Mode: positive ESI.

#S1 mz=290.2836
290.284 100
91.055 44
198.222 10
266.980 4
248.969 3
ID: Composition C20H36N+; not identified further. A better scan would help confirm this. Confidence 0.92. Retention 11.4 min.
Peaks:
  290.284: precursor
  198.222: C13H28N+ (loss of C7H8)
  91.055: C7H7+ (loss of C13H29N)

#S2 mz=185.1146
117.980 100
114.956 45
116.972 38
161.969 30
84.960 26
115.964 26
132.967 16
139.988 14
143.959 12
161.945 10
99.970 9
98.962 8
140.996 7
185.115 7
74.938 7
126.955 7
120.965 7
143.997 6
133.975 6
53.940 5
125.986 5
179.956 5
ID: Reads as inorganic or metal-containing ion. Confidence 0.80. Retention 10.8 min.

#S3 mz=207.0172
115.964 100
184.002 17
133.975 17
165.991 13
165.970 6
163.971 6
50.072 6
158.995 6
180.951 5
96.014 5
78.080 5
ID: Reads as inorganic or metal-containing ion. Confidence 0.80. Retention 9.7 min.

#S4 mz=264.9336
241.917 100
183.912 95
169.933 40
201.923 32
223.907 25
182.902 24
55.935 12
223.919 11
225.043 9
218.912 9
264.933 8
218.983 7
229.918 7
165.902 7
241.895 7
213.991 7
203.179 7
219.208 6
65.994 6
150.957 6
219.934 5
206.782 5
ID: Reads as inorganic or metal-containing ion. Confidence 0.80. Retention 9.4 min.

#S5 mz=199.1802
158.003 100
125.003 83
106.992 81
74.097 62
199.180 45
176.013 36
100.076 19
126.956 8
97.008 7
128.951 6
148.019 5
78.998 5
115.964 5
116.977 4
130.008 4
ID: Best ion formula, uncertain: C11H23N2O+. Much of the strong signal is not assigned to this ion. Retention 9.9 min.

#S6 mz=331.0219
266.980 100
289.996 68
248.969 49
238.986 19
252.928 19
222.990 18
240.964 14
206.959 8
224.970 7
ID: Reads as inorganic or metal-containing ion. Confidence 0.65. Retention 10.1 min.

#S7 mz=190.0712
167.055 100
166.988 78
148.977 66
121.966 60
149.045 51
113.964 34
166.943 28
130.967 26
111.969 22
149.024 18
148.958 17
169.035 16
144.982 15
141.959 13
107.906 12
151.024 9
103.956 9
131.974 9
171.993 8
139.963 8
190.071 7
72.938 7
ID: Likely magnesium adduct ion: MgC9H12NO2+. Confidence 0.96. Retention 10.9 min.

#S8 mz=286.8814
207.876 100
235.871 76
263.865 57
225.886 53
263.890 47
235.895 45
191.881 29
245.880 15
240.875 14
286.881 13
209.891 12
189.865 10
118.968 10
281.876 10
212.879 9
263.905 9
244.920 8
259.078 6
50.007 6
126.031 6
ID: Reads as inorganic or metal-containing ion. Confidence 0.80. Retention 11.4 min.

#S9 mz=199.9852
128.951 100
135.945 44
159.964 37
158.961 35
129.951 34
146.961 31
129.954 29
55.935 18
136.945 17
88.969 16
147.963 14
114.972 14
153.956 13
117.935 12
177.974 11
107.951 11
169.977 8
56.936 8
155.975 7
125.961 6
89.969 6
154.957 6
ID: Reads as inorganic or metal-containing ion. Confidence 0.80. Retention 10.4 min.

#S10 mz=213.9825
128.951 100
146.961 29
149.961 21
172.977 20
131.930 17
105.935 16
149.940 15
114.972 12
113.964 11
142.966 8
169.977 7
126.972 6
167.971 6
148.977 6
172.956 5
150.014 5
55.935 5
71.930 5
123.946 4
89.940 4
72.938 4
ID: Reads as inorganic or metal-containing ion. Confidence 0.80. Retention 11.0 min.

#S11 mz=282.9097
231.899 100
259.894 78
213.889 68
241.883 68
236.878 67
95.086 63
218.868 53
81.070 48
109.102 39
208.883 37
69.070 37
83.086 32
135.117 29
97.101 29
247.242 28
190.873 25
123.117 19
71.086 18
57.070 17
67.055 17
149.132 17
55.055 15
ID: Reads as inorganic or metal-containing ion. Confidence 0.80. Retention 9.8 min.

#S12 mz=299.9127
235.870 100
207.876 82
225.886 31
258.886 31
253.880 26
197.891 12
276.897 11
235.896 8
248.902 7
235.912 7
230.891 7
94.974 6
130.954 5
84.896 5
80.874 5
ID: Reads as inorganic or metal-containing ion. Confidence 0.80. Retention 9.1 min.

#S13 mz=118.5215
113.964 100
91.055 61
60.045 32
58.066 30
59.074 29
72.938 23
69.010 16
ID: No confident formula. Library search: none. Retention 9.3 min.

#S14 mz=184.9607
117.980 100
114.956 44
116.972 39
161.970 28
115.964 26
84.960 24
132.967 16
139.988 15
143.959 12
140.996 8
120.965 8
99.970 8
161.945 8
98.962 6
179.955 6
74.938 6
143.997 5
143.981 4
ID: Reads as inorganic or metal-containing ion. Confidence 0.80. Retention 10.9 min.

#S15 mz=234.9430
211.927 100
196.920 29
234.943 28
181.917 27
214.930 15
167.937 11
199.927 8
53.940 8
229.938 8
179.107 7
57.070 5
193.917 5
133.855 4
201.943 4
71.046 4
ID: Reads as inorganic or metal-containing ion. Confidence 0.80. Retention 10.2 min.

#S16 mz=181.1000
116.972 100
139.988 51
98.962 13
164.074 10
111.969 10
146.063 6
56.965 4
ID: Best ion formula, uncertain: C6H17N2O2S+. The call may need more than this one scan. Much of the strong signal is not assigned to this ion. Retention 10.4 min.

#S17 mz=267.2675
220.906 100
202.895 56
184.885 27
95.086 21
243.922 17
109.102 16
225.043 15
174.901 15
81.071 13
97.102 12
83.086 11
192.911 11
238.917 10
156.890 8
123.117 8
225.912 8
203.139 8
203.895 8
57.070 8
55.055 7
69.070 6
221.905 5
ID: By mass alone: 123.117 C9H15+, 109.102 C8H13+, 97.102 C7H13+, 95.086 C7H11+, 83.086 C6H11+, 81.071 C6H9+, 69.070 C5H9+, 57.070 C4H9+, 55.055 C4H7+. No confident formula. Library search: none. Retention 9.5 min.

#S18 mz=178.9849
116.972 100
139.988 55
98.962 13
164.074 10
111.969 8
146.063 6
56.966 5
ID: Reads as inorganic or metal-containing ion. Confidence 0.80. Retention 10.8 min.

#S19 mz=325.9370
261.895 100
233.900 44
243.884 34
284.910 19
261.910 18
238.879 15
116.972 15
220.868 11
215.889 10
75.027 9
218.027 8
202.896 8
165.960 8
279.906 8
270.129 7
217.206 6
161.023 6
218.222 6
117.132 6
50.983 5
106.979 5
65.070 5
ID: Reads as inorganic or metal-containing ion. Confidence 0.80. Retention 11.0 min.

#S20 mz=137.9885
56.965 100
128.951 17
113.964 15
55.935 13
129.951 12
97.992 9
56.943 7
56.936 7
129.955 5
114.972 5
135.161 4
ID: Reads as inorganic or metal-containing ion. Confidence 0.80. Retention 10.5 min.

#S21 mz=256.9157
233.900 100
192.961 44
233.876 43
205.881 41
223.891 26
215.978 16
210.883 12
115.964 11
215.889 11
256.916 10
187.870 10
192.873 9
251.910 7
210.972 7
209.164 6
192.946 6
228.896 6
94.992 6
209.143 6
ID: Reads as inorganic or metal-containing ion. Confidence 0.80. Retention 10.5 min.

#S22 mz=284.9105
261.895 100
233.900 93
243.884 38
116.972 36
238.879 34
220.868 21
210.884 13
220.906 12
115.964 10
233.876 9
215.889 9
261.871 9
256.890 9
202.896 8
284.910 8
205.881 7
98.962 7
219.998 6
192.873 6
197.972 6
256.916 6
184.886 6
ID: Reads as inorganic or metal-containing ion. Confidence 0.80. Retention 11.2 min.

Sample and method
Mass spectrometer: Q Exactive
Run details: method: C18 reversed phase UPLC, positive mode, Q Exactive; run type: blank
Data set: Massive Cotton pos gutcontent faeces
Repository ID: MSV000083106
